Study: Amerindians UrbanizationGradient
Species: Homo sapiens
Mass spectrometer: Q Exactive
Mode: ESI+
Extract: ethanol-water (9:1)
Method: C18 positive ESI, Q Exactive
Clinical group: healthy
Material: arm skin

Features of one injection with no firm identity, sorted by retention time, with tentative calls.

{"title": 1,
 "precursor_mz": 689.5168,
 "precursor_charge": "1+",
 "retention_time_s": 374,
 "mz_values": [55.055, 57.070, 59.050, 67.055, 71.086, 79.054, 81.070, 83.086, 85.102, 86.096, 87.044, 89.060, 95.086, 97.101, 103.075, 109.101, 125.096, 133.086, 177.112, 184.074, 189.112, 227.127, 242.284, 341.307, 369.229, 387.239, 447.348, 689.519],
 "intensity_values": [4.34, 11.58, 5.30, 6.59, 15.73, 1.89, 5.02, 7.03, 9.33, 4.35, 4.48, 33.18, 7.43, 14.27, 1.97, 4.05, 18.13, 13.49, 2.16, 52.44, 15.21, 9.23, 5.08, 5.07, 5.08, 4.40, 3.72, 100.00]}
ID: By mass alone: 133.086 C6H13O3+, 125.096 C8H13O+, 109.101 C8H13+, 97.101 C7H13+, 95.086 C7H11+, 89.060 C4H9O2+, 87.044 C4H7O2+, 86.096 C5H12N+, 85.102 C6H13+, 83.086 C6H11+, 81.070 C6H9+, 71.086 C5H11+, 67.055 C5H7+, 59.050 C3H7O+, 57.070 C4H9+, 55.055 C4H7+.

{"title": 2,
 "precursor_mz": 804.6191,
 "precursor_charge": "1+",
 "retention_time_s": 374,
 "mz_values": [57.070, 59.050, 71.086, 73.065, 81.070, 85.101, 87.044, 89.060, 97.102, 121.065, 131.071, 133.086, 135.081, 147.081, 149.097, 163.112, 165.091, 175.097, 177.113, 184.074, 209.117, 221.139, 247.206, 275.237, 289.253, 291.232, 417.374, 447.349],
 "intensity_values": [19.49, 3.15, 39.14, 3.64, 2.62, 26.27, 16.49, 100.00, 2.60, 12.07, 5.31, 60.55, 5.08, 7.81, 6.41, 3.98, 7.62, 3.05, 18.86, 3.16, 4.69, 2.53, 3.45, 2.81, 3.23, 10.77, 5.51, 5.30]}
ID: By mass alone: 165.091 C10H13O2+, 149.097 C10H13O+, 135.081 C9H11O+, 133.086 C6H13O3+, 131.071 C6H11O3+, 121.065 C8H9O+, 89.060 C4H9O2+, 87.044 C4H7O2+, 85.101 C6H13+, 71.086 C5H11+, 57.070 C4H9+.

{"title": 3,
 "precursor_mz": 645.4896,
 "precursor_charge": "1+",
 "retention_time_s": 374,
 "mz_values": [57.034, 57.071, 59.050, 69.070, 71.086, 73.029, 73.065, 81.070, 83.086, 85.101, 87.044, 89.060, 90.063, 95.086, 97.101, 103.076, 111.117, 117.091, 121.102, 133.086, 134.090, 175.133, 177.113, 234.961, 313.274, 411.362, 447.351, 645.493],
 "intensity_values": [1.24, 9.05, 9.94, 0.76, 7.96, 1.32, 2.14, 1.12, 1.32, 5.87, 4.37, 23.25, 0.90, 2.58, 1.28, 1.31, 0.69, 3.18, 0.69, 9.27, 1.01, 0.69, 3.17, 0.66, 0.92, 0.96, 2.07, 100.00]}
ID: By mass alone: 133.086 C6H13O3+, 117.091 C6H13O2+, 103.076 C5H11O2+, 97.101 C7H13+, 95.086 C7H11+, 89.060 C4H9O2+, 87.044 C4H7O2+, 85.101 C6H13+, 83.086 C6H11+, 73.065 C4H9O+, 73.029 C3H5O2+, 71.086 C5H11+, 59.050 C3H7O+, 57.071 C4H9+, 57.034 C3H5O+.

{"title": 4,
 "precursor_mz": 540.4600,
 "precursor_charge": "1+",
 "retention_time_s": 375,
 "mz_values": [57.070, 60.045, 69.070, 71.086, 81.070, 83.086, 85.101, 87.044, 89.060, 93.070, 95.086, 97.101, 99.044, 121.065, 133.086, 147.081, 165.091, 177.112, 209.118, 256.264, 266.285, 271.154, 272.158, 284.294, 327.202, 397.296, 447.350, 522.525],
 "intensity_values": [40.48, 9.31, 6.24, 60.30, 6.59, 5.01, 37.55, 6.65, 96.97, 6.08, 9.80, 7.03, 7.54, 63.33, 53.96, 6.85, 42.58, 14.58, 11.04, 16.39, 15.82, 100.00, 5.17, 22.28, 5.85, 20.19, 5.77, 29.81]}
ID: By mass alone: 165.091 C10H13O2+, 133.086 C6H13O3+, 121.065 C8H9O+, 99.044 C5H7O2+, 97.101 C7H13+, 95.086 C7H11+, 93.070 C7H9+, 89.060 C4H9O2+, 87.044 C4H7O2+, 85.101 C6H13+, 83.086 C6H11+, 81.070 C6H9+, 71.086 C5H11+, 69.070 C5H9+, 60.045 C2H6NO+, 57.070 C4H9+.

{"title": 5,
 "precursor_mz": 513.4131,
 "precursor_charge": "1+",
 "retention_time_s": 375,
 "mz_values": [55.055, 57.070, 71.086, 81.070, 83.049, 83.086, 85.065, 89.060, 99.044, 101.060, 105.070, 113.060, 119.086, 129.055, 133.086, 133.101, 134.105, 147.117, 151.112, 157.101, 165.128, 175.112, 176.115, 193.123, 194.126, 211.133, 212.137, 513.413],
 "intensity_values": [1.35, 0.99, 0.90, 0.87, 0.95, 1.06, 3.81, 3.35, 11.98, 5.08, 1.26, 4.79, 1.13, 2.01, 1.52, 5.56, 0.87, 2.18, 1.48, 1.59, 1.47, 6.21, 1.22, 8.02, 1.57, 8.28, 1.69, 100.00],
 "annotation": ["C4H7+", "C4H9+", "C5H11+", "C6H9+", "C5H7O+", "C6H11+", "C5H9O+", "", "C5H7O2+", "C5H9O2+", "C8H9+", "C6H9O2+", "C9H11+", "C6H9O3+", "", "C10H13+", "", "C11H15+", "C10H15O+", "C12H13+", "C11H17O+", "C12H15O+", "", "C12H17O2+", "", "C12H19O3+", "", "precursor"]}
ID: Likely formula C28H58O6 ([M+Na]+, ion C28H58NaO6+). Another ion of the same compound would help confirm this.

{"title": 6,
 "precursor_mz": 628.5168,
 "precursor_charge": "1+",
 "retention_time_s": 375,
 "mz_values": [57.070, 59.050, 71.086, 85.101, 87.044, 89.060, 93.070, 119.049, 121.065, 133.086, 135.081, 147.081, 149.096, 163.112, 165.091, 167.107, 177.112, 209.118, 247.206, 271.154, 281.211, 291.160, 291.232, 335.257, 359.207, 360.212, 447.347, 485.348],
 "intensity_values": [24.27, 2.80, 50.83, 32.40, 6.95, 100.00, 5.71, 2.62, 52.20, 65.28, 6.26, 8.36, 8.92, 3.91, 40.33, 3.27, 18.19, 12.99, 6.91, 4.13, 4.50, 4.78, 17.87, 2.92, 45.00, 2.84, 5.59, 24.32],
 "annotation": ["C4H9+", "", "C5H11+", "C6H13+", "C4H7O2+", "", "C7H9+", "", "C8H9O+", "", "C9H11O+", "C10H11O+", "C10H13O+", "", "C10H13O2+", "", "", "C12H17O3+", "C17H27O+", "C14H23O5+", "C17H29O3+", "C17H23O4+", "C19H31O2+", "", "C18H31O7+", "", "", "C27H49O7+"]}
ID: Tentatively CCCCCCCCCCCCCCCCCCc1ccc(OCCOCCOCCOCCOCCOCCO)cc1 or a related isomer (C36H66O7, [M+NH4]+).
Candidates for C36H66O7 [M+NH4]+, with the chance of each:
- CCCCCCCCCCCCCCCCCCc1ccc(OCCOCCOCCOCCOCCOCCO)cc1: 0.32
- something else: 0.68

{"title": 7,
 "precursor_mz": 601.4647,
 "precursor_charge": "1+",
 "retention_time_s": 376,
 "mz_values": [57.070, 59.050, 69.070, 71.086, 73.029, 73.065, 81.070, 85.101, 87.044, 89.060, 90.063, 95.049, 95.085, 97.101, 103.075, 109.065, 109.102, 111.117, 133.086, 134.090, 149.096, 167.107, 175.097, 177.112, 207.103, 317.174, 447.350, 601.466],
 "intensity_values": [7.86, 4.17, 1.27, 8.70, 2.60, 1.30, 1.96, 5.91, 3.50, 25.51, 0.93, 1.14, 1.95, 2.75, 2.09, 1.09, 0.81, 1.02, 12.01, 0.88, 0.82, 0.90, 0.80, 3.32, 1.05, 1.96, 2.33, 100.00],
 "annotation": ["C4H9+", "C3H7O+", "C5H9+", "C5H11+", "C3H5O2+", "C4H9O+", "C6H9+", "C6H13+", "C4H7O2+", "", "", "C6H7O+", "C7H11+", "C7H13+", "C5H11O2+", "C7H9O+", "", "", "", "", "", "", "", "", "C12H15O3+", "", "", "precursor"]}
ID: Best ion formula, uncertain: C32H66NaO8+. Another ion of the same compound would help confirm this.

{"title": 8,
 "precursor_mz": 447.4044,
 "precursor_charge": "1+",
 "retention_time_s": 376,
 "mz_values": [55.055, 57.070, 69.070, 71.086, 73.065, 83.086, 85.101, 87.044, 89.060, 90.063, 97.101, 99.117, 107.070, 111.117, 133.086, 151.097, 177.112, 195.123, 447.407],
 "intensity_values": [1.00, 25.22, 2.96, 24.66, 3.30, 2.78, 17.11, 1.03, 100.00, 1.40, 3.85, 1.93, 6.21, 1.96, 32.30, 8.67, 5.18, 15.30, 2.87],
 "annotation": ["", "C4H9+", "", "C5H11+", "", "", "C6H13+", "", "", "", "", "", "C4H11O3+", "", "", "C6H15O4+", "", "C8H19O5+", "precursor"]}
ID: Tentatively 2-[2-[2-(2-octadecoxyethoxy)ethoxy]ethoxy]ethanol, CCCCCCCCCCCCCCCCCCOCCOCCOCCOCCO or a related isomer (C26H54O5, [M+H]+). Likely class: Organooxygen compounds.
Candidates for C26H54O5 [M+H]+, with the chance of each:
- 2-[2-[2-(2-octadecoxyethoxy)ethoxy]ethoxy]ethanol, CCCCCCCCCCCCCCCCCCOCCOCCOCCOCCO: 0.53
- something else: 0.47

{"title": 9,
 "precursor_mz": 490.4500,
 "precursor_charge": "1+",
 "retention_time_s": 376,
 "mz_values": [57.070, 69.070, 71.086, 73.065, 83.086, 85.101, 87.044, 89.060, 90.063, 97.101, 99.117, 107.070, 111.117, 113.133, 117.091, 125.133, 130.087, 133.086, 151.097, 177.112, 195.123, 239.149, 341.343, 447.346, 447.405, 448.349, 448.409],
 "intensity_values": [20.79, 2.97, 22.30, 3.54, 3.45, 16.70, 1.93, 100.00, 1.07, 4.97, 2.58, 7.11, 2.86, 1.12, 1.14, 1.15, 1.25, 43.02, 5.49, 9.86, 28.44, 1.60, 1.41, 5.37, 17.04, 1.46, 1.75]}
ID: By mass alone: 151.097 C6H15O4+, 133.086 C6H13O3+, 107.070 C4H11O3+, 89.060 C4H9O2+, 85.101 C6H13+, 71.086 C5H11+, 57.070 C4H9+.

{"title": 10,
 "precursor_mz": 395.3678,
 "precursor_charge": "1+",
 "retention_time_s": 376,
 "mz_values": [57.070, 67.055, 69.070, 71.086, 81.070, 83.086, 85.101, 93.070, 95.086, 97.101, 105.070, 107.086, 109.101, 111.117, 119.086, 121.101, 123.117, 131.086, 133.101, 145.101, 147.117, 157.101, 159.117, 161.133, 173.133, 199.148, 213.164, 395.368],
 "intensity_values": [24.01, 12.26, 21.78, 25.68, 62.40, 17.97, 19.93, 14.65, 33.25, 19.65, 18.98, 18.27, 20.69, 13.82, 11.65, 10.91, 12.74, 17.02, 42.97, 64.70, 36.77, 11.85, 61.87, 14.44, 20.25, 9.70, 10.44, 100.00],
 "annotation": ["C4H9+", "C5H7+", "C5H9+", "C5H11+", "C6H9+", "C6H11+", "C6H13+", "C7H9+", "C7H11+", "C7H13+", "C8H9+", "C8H11+", "C8H13+", "C8H15+", "C9H11+", "C9H13+", "C9H15+", "C10H11+", "C10H13+", "C11H13+", "C11H15+", "C12H13+", "C12H15+", "C12H17+", "C13H17+", "C15H19+", "C16H21+", "precursor"]}
ID: Likely formula C29H50O2 ([M+H-2H2O]+, ion C29H47+). Likely class: Steroids and steroid derivatives.

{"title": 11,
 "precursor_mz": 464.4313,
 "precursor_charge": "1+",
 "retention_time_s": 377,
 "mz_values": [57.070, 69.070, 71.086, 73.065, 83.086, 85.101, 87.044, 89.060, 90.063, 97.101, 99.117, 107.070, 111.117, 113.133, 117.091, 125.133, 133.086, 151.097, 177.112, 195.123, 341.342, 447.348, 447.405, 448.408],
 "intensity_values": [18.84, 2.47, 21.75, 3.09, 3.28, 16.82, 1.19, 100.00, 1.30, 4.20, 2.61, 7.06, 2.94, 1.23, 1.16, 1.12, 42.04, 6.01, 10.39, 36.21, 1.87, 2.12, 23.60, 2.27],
 "annotation": ["C4H9+", "", "C5H11+", "", "", "C6H13+", "", "", "", "C7H13+", "", "C4H11O3+", "", "", "", "", "", "C6H15O4+", "", "C8H19O5+", "", "", "C26H55O5+ loss of NH3", ""]}
ID: Tentatively 2-[2-[2-(2-octadecoxyethoxy)ethoxy]ethoxy]ethanol, CCCCCCCCCCCCCCCCCCOCCOCCOCCOCCO or a related isomer (C26H54O5, [M+NH4]+). Likely class: Organooxygen compounds.
Candidates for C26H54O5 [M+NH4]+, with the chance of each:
- 2-[2-[2-(2-octadecoxyethoxy)ethoxy]ethoxy]ethanol, CCCCCCCCCCCCCCCCCCOCCOCCOCCOCCO: 0.68
- something else: 0.32

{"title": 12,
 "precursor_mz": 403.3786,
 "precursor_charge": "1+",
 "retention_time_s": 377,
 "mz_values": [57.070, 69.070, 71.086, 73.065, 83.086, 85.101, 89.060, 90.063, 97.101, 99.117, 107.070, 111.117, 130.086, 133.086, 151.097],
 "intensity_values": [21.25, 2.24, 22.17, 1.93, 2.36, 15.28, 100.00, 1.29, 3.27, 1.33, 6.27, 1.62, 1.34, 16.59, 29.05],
 "annotation": ["C4H9+", "", "C5H11+", "", "", "C6H13+", "", "", "", "", "C4H11O3+", "", "", "", "C6H15O4+"]}
ID: Likely 2-[2-(2-octadecoxyethoxy)ethoxy]ethanol, CCCCCCCCCCCCCCCCCCOCCOCCOCCO or a close isomer (C24H50O4, [M+H]+). Likely class: Organooxygen compounds.
Candidates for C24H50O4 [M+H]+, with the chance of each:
- 2-[2-(2-octadecoxyethoxy)ethoxy]ethanol, CCCCCCCCCCCCCCCCCCOCCOCCOCCO: 0.72
- something else: 0.28

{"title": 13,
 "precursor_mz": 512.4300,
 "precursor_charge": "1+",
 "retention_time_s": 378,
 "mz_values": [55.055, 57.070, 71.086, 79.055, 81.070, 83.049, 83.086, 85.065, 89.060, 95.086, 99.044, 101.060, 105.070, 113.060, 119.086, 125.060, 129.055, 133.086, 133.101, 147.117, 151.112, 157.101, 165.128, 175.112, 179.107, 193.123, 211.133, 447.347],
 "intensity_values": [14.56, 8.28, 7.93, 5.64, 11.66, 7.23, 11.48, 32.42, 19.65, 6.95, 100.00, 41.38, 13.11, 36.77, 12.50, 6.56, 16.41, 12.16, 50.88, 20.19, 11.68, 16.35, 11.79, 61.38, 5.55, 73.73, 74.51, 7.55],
 "annotation": ["C4H7+", "C4H9+", "C5H11+", "C6H7+", "C6H9+", "C5H7O+", "C6H11+", "C5H9O+", "", "C7H11+", "C5H7O2+", "C5H9O2+", "C8H9+", "C6H9O2+", "C9H11+", "C7H9O2+", "C6H9O3+", "", "C10H13+", "C11H15+", "C10H15O+", "C12H13+", "C11H17O+", "C12H15O+", "C11H15O2+", "C12H17O2+", "C12H19O3+", ""]}
ID: Likely formula C30H54O5 ([M+NH4]+, ion C30H58NO5+).

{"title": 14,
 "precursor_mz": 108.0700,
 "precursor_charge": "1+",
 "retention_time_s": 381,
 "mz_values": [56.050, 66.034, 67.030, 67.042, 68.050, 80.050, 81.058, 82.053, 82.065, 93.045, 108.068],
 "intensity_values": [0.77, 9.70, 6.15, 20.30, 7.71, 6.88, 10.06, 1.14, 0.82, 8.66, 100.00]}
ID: By mass alone: 93.045 C5H5N2+, 80.050 C5H6N+, 68.050 C4H6N+, 67.030 C3H3N2+, 66.034 C4H4N+.

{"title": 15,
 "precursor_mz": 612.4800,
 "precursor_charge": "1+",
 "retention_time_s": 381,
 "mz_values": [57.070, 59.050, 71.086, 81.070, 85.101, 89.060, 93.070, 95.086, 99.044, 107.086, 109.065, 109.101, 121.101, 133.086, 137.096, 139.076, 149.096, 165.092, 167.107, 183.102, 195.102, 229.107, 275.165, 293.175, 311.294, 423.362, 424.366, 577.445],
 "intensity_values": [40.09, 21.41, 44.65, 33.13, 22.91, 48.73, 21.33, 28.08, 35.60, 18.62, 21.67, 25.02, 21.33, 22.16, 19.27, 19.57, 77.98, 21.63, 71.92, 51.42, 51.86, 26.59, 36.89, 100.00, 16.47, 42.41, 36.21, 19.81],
 "annotation": ["C4H9+", "C3H7O+", "C5H11+", "C6H9+", "C6H13+", "", "C7H9+", "C7H11+", "C5H7O2+", "C8H11+", "C7H9O+", "C8H13+", "C9H13+", "", "C9H13O+", "C8H11O2+", "C10H13O+", "C10H13O2+", "C10H15O2+", "C10H15O3+", "C11H15O3+", "C11H17O5+", "C17H23O3+", "C17H25O4+", "C20H39O2+", "", "", "C35H61O6+ loss of H2O + NH3"]}
ID: Best ion formula, uncertain: C35H66NO7+.

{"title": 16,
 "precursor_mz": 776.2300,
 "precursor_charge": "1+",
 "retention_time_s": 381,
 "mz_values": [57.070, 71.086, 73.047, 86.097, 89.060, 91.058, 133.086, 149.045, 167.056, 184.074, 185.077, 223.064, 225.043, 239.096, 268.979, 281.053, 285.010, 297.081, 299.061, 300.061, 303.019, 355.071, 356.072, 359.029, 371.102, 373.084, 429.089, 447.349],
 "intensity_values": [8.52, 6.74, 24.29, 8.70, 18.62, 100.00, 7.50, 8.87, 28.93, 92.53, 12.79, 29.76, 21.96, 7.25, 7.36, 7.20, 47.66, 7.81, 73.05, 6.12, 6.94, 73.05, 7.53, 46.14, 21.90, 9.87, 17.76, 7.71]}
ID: Reads as siloxane background ion.

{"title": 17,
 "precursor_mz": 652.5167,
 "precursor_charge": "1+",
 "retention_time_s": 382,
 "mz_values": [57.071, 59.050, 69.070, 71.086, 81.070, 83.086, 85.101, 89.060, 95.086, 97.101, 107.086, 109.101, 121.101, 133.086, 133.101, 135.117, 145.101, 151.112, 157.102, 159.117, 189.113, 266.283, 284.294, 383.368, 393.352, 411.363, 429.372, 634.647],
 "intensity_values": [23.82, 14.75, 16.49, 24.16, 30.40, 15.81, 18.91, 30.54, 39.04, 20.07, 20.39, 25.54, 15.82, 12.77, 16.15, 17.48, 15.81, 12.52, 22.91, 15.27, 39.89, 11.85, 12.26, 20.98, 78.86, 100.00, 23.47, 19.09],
 "annotation": ["C4H9+", "C3H7O+", "C5H9+", "C5H11+", "C6H9+", "C6H11+", "C6H13+", "", "C7H11+", "C7H13+", "C8H11+", "C8H13+", "C9H13+", "", "C10H13+", "C10H15+", "C11H13+", "C10H15O+", "C12H13+", "C12H15+", "C9H17O4+", "C18H36N+", "C18H38NO+", "C28H47+", "", "", "C29H49O2+", ""]}
ID: Best ion formula, uncertain: C38H70NO7+. This scan alone may not settle the call.

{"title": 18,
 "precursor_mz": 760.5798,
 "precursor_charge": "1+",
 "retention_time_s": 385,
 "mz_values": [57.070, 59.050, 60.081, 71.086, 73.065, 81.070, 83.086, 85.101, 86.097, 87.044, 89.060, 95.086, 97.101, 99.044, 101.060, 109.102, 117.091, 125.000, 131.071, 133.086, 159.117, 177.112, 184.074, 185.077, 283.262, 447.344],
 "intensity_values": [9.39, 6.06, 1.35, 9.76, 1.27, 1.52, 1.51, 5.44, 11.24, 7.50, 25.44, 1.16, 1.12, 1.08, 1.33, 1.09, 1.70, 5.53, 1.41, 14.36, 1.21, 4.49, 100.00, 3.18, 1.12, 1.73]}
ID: By mass alone: 133.086 C6H13O3+, 89.060 C4H9O2+, 87.044 C4H7O2+, 86.097 C5H12N+, 85.101 C6H13+, 71.086 C5H11+, 59.050 C3H7O+, 57.070 C4H9+.

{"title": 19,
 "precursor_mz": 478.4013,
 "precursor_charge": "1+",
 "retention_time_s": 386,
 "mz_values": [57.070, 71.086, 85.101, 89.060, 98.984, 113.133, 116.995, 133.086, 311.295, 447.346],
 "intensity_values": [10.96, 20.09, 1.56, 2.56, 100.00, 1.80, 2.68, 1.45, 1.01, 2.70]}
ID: Ranked ion formulas (unconfirmed): C26H57NO4P+ (score 0.23, explains 94%). By mass alone: 71.086 C5H11+, 57.070 C4H9+.
